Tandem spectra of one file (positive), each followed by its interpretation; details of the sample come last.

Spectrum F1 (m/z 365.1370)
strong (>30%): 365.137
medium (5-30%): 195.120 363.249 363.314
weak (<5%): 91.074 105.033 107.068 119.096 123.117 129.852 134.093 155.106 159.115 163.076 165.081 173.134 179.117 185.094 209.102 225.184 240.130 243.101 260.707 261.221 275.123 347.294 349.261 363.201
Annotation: Ion formula C20H22NaO5+; adduct and structure open. Another ion of the same compound would help confirm this. RT 391 s.

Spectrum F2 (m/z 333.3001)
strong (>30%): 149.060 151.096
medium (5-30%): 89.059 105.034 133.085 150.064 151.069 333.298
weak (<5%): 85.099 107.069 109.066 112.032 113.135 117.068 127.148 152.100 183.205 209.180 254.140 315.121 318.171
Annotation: Ion formula C19H41O4+; adduct and structure open. A better scan would help confirm this. RT 415 s.

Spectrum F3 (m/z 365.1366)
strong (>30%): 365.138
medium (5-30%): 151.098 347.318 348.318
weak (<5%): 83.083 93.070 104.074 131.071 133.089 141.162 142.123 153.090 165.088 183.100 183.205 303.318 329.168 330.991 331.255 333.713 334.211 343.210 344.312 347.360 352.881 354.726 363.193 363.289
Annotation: Best ion formula, uncertain: C20H22NaO5+. Another ion of the same compound would help confirm this. RT 418 s.

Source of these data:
Sample origin: Homo sapiens
MS platform: maXis
Preparation in this study: Swabs of body sites and surfboard extracted; C18 reversed-phase LC-MS in positive mode on a maXis QTOF.
Study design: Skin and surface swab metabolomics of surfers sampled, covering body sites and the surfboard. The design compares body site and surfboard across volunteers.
This injection: material: skin swab: Hand; method: C18 reversed phase, positive mode, maXis
Dataset: Surferbiome Ireland
MassIVE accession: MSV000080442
